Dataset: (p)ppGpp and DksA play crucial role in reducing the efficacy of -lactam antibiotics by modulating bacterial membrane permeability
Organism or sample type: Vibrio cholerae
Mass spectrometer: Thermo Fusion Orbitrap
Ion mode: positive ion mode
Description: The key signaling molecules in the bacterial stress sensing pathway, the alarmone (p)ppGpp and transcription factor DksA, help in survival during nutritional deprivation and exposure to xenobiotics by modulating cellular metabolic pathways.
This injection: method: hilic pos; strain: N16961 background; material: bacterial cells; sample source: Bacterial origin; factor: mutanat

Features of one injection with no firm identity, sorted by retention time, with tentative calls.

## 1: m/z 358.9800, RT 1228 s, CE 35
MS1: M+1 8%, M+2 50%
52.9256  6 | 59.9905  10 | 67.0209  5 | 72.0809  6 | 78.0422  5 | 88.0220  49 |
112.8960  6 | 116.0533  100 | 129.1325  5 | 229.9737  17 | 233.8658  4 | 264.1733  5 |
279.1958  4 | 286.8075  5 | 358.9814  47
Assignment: Probably not a sample metabolite as such: aluminium adduct ion, AlC15H8O7S+.

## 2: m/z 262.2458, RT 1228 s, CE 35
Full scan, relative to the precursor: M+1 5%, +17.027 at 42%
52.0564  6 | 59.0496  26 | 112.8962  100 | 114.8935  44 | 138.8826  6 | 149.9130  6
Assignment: Ion formula C15H33O3+; adduct and structure open. The selected precursor is its M+1 isotope peak.

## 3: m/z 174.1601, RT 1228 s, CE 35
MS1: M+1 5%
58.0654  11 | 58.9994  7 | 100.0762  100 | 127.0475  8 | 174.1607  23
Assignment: Ion C8H20N3O+, likely [M+H]+ of C8H19N3O; structure open. Likely class: Carboxylic acids and derivatives.
Annotated peaks: 58.0654 C3H8N+; 100.0762 C5H10NO+ (C3H10N2 lost); 174.1607 precursor
Structure candidates for C8H19N3O [M+H]+, most likely first: 44% N-[3-(3-aminopropylamino)propyl]acetamide, CC(=O)NCCCNCCCN; 5% 4-(3-aminopropylamino)-N-methylbutanamide, CNC(=O)CCCNCCCN; 5% N-[1-(3-aminopropylamino)propan-2-yl]acetamide, CC(=O)NC(C)CNCCCN; 46% something else

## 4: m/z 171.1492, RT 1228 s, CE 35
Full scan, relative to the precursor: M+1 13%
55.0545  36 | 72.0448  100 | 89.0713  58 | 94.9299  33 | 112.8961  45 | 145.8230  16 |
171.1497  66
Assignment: Tentatively 3-Cyclohexyl-1,1-dimethylurea, CN(C)C(=O)NC1CCCCC1 (C9H18N2O, [M+H]+).
Annotated peaks: 55.0545 C4H7+; 72.0448 C3H6NO+ (C6H13N lost); 89.0713 C3H9N2O+ (C6H10 lost); 171.1497 precursor
Structure candidates for C9H18N2O [M+H]+, most likely first: 60% 3-Cyclohexyl-1,1-dimethylurea, CN(C)C(=O)NC1CCCCC1; 5% N,N,4,4,6-pentamethyl-5,6-dihydro-1,3-oxazin-2-amine, CC1CC(C)(C)N=C(N(C)C)O1; 35% something else

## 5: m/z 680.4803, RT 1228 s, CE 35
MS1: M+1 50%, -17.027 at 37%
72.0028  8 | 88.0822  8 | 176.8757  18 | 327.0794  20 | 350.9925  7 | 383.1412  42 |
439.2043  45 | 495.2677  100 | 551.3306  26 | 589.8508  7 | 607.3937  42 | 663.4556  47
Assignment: [M+NH4]+ of C42H63O4P, probably Tris(2,4-di-tert-butylphenyl)phosphate, CC(C)(C)c1ccc(OP(=O)(Oc2ccc(C(C)(C)C)cc2C(C)(C)C)Oc2ccc(C(C)(C)C)cc2C(C)(C)C)c(C(C)(C)C)c1.
Annotated peaks: 327.0794 C18H16O4P+; 383.1412 C22H24O4P+; 439.2043 C26H32O4P+; 495.2677 C30H40O4P+; 551.3306 C34H48O4P+; 607.3937 C38H56O4P+ (C4H11N lost); 663.4556 C42H64O4P+ (NH3 lost)
Structure candidates for C42H63O4P [M+NH4]+, most likely first: 82% Tris(2,4-di-tert-butylphenyl)phosphate, CC(C)(C)c1ccc(OP(=O)(Oc2ccc(C(C)(C)C)cc2C(C)(C)C)Oc2ccc(C(C)(C)C)cc2C(C)(C)C)c(C(C)(C)C)c1; 18% something else

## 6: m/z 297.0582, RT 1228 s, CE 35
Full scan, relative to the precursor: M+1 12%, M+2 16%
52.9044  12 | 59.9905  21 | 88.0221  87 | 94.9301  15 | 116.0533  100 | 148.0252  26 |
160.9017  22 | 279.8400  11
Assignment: Tentative composition C9H17N2O5S2+.
Annotated peaks: 59.9905 CH2NS+; 88.0221 C3H6NS+; 116.0533 C5H10NS+

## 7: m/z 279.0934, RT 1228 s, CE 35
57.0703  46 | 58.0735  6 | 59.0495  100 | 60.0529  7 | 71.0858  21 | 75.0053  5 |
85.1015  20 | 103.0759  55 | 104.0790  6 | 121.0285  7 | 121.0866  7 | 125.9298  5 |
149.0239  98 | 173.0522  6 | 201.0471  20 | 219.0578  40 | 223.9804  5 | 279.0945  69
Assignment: Tentative composition C18H16OP+. The spectrum may be mixed.

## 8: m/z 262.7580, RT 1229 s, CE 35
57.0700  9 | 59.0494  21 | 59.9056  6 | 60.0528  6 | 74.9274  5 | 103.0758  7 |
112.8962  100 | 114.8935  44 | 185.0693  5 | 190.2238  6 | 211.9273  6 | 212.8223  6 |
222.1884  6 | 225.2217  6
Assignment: Reads as inorganic or metal-containing ion. This scan alone may not settle the call. The spectrum may be mixed.

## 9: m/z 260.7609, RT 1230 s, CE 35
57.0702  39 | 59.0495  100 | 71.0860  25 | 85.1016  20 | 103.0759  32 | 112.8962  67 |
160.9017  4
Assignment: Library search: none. Formula: undetermined. The spectrum may be mixed.

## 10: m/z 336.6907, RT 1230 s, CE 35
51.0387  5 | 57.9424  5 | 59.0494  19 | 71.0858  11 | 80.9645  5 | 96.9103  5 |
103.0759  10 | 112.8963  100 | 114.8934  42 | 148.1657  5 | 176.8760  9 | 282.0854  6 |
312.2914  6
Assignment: Reads as inorganic or metal-containing ion.

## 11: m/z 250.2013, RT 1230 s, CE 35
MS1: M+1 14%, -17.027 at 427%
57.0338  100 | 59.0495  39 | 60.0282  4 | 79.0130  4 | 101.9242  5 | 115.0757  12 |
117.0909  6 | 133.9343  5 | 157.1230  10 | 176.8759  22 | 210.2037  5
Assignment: Tentative composition C12H28NO4+.
Annotated peaks: 57.0338 C3H5O+; 59.0495 C3H7O+; 115.0757 C6H11O2+; 117.0909 C6H13O2+; 157.1230 C9H17O2+ (C3H11NO2 lost)
Structure candidates for C12H24O4 [M+NH4]+, most likely first: 31% C=CCOCC(C)OCC(C)OCC(C)O; 5% 2-[2-(2-prop-2-enoxypropoxy)propoxy]propan-1-ol, C=CCOC(C)COC(C)COC(C)CO; 64% something else

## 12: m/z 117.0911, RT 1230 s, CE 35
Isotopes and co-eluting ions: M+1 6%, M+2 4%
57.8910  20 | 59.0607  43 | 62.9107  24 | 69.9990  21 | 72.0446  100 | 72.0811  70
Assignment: Ion formula C6H13O2+; adduct and structure open. This scan alone may not settle the call. Some main peaks are unassigned, so the spectrum may be mixed.

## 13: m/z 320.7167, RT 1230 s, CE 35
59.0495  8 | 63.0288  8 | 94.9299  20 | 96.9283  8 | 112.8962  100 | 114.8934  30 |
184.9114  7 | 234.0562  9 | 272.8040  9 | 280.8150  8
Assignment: Reads as inorganic or metal-containing ion. This scan alone may not settle the call.

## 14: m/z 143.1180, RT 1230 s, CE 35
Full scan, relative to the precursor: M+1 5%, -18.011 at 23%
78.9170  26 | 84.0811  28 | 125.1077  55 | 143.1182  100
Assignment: Ion C7H15N2O+, likely [M+H]+ of C7H14N2O; structure open.
Annotated peaks: 84.0811 C5H10N+ (C2H5NO lost); 125.1077 C7H13N2+ (H2O lost); 143.1182 precursor
Structure candidates for C7H14N2O [M+H]+, most likely first: 15% 1,4-diazabicyclo[2.2.2]octan-2-ylmethanol, OCC1CN2CCN1CC2; 4% 3-(3-hydroxybutan-2-ylamino)propanenitrile, CC(O)C(C)NCCC#N; 81% something else

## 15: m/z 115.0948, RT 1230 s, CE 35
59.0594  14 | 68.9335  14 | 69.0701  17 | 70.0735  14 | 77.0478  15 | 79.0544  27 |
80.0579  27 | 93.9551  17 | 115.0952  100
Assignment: Ion formula C6H12NO+; adduct and structure open. The selected precursor is its M+1 isotope peak. The spectrum may be mixed.

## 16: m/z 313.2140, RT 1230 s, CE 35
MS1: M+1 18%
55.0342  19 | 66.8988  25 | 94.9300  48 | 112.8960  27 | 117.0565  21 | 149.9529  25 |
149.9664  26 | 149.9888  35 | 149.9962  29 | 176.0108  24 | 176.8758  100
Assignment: Ion formula C16H34KO3+; adduct and structure open. Another ion of the same compound would help confirm this. Some main peaks are unassigned, so the spectrum may be mixed.
